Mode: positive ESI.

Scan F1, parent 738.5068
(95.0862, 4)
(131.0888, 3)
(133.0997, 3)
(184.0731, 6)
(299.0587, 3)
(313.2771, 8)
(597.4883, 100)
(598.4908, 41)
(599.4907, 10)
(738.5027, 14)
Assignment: Composition C41H73NO8P+; not identified further. RT 763 s.

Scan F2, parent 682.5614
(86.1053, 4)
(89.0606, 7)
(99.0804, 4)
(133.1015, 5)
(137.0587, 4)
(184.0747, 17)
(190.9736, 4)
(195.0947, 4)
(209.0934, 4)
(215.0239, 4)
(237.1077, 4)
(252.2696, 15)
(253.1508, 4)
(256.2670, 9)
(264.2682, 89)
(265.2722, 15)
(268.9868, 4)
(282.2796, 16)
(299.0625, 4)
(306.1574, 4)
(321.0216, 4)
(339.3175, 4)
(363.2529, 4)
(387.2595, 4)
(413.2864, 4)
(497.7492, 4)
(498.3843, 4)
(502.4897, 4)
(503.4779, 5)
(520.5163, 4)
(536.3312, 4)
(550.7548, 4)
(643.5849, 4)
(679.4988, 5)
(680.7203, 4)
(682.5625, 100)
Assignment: Composition C40H76NO7+; not identified further. RT 765 s.

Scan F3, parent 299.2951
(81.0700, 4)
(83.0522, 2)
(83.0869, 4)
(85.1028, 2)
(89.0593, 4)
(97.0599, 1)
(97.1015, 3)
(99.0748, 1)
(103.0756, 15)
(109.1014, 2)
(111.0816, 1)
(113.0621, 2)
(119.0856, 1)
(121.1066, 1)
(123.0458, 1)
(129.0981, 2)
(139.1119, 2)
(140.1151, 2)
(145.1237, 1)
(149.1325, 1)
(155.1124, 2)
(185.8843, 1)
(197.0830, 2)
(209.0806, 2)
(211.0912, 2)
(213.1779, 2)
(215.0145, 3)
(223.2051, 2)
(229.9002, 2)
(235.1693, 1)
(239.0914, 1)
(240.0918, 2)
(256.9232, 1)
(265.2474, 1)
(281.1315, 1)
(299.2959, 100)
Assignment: C19H39O2+; most likely C19H38O2 as [M+H]+. No structure assigned. RT 769 s.
Possible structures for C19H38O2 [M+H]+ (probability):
- Methyl stearate, CCCCCCCCCCCCCCCCCC(=O)OC, p=0.46
- FA 19:0, CCCCCCCCCCCCCCCCCCC(=O)O, p=0.04
- other, p=0.50
Annotated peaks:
- 81.0700 C6H9+
- 83.0869 C6H11+
- 97.1015 C7H13+
- 103.0756 C5H11O2+
- 109.1014 C8H13+
- 111.0816 C7H11O+
- 139.1119 C9H15O+
- 145.1237 C8H17O2+
- 149.1325 C11H17+
- 299.2959 C19H39O2+ precursor

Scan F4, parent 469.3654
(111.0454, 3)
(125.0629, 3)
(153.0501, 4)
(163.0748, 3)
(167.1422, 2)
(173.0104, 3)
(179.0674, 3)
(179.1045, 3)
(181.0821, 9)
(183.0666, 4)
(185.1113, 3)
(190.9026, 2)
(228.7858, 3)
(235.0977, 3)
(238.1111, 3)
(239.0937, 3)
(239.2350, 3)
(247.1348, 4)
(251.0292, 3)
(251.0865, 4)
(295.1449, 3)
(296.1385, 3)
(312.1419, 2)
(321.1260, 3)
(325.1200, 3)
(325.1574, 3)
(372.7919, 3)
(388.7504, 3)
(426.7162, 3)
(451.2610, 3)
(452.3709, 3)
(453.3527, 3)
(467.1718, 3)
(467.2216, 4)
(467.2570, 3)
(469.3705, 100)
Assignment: Best ion formula, uncertain: C29H50NaO3+. Another ion of the same compound would help confirm this. RT 777 s.

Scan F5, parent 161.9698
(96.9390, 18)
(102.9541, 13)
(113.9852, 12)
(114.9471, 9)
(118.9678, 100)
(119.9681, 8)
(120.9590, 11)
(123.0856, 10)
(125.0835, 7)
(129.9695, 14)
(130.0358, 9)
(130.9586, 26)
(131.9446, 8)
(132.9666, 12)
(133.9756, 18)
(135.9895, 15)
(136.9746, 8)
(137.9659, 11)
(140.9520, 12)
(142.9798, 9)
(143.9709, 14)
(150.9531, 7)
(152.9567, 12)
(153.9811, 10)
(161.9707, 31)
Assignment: Reads as inorganic or metal-containing ion. RT 795 s.

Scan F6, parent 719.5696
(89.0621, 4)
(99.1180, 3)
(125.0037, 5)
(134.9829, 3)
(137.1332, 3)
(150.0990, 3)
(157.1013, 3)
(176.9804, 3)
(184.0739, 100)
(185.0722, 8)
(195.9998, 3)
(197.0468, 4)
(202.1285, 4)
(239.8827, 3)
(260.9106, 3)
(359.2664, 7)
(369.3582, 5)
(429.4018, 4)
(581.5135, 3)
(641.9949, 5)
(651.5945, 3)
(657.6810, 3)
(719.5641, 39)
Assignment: Likely the lipid SM 34:1;O3 (C39H79N2O7P, [M+H]+). RT 798 s.
Annotated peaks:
- 184.0739 C5H15NO4P+
- 185.0722 C11H9N2O+

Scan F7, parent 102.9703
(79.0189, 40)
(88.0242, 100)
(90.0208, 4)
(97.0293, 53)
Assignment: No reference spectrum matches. Formula: undetermined. RT 818 s.

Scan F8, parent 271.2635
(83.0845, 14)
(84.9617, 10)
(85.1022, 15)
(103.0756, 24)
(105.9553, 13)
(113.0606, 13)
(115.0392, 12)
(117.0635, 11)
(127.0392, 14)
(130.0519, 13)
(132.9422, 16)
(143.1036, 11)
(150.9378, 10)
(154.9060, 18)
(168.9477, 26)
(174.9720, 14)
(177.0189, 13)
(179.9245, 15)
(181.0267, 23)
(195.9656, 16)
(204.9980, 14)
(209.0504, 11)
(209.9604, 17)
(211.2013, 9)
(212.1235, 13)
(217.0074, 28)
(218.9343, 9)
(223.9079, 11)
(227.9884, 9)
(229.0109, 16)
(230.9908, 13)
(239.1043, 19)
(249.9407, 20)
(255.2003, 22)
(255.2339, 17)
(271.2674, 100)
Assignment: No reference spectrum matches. Formula: undetermined. Fragments with one fitting formula: 85.1022 C6H13+. RT 864 s.

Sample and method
Organism or sample type: Mus musculus
Instrument: maXis 4G
Preparation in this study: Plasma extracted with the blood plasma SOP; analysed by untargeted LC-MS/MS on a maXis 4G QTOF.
Sample: group: germ-free mouse
Study: Nobel twin study blood plasma
Tags: blood, serum, twins, NAFLD, Cirrhosis
